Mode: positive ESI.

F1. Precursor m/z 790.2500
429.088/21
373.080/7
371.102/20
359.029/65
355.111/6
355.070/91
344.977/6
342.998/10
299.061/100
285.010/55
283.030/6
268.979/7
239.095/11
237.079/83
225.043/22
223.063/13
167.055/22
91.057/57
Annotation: Reads as siloxane background ion. RT = 6.1 min

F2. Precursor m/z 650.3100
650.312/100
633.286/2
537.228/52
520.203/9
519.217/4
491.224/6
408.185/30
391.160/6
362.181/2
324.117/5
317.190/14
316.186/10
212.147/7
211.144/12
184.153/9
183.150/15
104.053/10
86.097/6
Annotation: Likely formula C27H45N7O10 ([M+Na]+, ion C27H45N7NaO10+). RT = 2.1 min.
Annotated peaks: 650.312 = C27H45N7NaO10+ precursor; 633.286 = C27H42N6NaO10+ (NH3 lost); 519.217 = C21H32N6NaO8+; 211.144 = C11H19N2O2+; 184.153 = C6H19N5Na+; 183.150 = C10H19N2O+; 86.097 = C5H12N+

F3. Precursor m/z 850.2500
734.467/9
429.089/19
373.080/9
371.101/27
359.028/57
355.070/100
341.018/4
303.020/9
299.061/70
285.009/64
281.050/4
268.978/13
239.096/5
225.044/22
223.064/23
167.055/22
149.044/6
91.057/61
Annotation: Reads as siloxane background ion. RT = 5.6 min

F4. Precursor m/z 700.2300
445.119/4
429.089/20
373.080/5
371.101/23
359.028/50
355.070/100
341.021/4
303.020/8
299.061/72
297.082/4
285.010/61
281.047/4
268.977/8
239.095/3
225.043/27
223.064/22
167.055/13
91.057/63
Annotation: Reads as siloxane background ion. RT = 6.1 min

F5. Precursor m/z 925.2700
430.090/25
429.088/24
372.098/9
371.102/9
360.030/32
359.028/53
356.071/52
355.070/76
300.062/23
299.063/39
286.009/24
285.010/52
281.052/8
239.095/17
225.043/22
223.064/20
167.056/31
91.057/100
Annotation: Reads as siloxane background ion. RT = 6.3 min

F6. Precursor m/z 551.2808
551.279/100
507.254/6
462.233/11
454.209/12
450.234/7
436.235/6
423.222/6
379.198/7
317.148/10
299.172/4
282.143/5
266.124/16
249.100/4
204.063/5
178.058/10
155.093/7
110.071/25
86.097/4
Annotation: Low-mass fragments fit 155.093 C6H11N4O+, 110.071 C5H8N3+, 86.097 C5H12N+. Commonly read as 110.071 (histidine immonium), 86.097 (leucine or isoleucine immonium), though other structures fit. RT = 1.6 min

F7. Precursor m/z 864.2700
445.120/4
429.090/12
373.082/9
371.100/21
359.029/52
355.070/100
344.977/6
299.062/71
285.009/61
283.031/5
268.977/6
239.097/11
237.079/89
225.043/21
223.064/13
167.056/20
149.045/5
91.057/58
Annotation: Reads as siloxane background ion. RT = 5.7 min

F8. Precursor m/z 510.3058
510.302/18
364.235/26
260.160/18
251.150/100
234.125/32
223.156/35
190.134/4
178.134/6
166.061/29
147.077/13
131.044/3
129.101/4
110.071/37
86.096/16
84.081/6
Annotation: Low-mass fragments fit 147.077 C5H11N2O3+, 110.071 C5H8N3+, 86.096 C5H12N+, 84.081 C5H10N+. Commonly read as 110.071 (histidine immonium), 86.096 (leucine or isoleucine immonium), though other structures fit. RT = 1.6 min

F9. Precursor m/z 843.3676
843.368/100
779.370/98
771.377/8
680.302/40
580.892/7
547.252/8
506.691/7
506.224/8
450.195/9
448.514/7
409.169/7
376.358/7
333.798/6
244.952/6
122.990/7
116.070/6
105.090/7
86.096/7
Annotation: Low-mass fragments fit 116.070 C5H10NO2+, 86.096 C5H12N+. RT = 2.5 min

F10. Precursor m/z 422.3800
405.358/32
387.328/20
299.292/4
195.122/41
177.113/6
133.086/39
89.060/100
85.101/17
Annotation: Low-mass fragments fit 133.086 C6H13O3+, 89.060 C4H9O2+, 85.101 C6H13+. Commonly read as 133.086 (polyethylene glycol unit), 89.060 (polyethylene glycol unit), though other structures fit. RT = 5.8 min

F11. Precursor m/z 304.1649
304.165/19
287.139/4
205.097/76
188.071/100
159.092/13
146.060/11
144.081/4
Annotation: [M+H]+ of C16H21N3O3; a weak lead is Val-trp, CC(C)C(N)C(=O)NC(Cc1c[nH]c2ccccc12)C(=O)O or something close to it. Class: Carboxylic acids and derivatives. RT = 2.1 min.
Structure candidates for C16H21N3O3 [M+H]+, most likely first: Val-trp, CC(C)C(N)C(=O)NC(Cc1c[nH]c2ccccc12)C(=O)O, p=0.62; 2-(2-aminopentanoylamino)-3-(1H-indol-3-yl)propanoic acid, CCCC(N)C(=O)NC(Cc1c[nH]c2ccccc12)C(=O)O, p=0.05; NCCCCC(=O)NC(Cc1c[nH]c2ccccc12)C(=O)O (in silico), p=0.03; none of these, p=0.30
Annotated peaks: 304.165 = C16H22N3O3+ precursor; 287.139 = C16H19N2O3+ (NH3 lost); 205.097 = C11H13N2O2+ (C5H9NO lost); 188.071 = C11H10NO2+; 159.092 = C10H11N2+; 146.060 = C9H8NO+; 144.081 = C10H10N+

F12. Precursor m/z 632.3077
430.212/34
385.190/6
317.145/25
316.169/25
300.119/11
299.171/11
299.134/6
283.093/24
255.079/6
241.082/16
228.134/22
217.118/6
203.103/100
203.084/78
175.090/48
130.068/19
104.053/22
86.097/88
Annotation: Likely formula C26H45N7O9S ([M+H]+, ion C26H46N7O9S+). This scan alone may not settle the call. RT = 1.9 min.
Annotated peaks: 300.119 = C12H18N3O6+; 228.134 = C10H18N3O3+; 217.118 = C9H17N2O4+; 203.103 = C8H15N2O4+; 203.084 = C8H15N2O2S+; 175.090 = C7H15N2OS+; 130.068 = C6H12NS+; 104.053 = C4H10NS+; 86.097 = C5H12N+

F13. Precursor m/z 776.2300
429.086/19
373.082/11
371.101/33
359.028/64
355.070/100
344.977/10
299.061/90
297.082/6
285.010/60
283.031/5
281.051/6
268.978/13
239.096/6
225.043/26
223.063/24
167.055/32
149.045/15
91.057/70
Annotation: Reads as siloxane background ion. RT = 5.8 min

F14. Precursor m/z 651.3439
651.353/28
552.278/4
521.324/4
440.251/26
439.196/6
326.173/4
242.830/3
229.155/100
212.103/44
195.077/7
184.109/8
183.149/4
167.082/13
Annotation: Best ion formula, uncertain: C32H48N6NaO7+. Another ion of the same compound would help confirm this. RT = 3.0 min.
Annotated peaks: 651.353 = C32H48N6NaO7+ precursor; 229.155 = C11H21N2O3+; 212.103 = C9H14N3O3+; 195.077 = C9H11N2O3+; 183.149 = C10H19N2O+; 167.082 = C8H11N2O2+

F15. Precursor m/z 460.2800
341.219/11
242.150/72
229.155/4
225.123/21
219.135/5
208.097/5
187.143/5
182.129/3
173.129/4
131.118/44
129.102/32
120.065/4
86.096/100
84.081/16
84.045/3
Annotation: Formula candidates: C25H38N3O5+ 0.45. Low-mass fragments fit 131.118 C6H15N2O+, 129.102 C6H13N2O+, 86.096 C5H12N+, 84.081 C5H10N+. Commonly read as 86.096 (leucine or isoleucine immonium), 84.081 (lysine or pipecolate immonium), though other structures fit. RT = 1.7 min

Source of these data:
Acquired on: Q Exactive
Study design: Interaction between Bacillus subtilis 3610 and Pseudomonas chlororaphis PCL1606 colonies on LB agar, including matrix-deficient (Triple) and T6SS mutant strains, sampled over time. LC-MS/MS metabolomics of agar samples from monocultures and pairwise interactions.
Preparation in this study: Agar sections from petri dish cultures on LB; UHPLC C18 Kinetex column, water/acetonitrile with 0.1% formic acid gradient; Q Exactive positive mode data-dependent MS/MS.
Medium: LB agar
Run type: medium control
Project: Pseud Bac timecourse 2
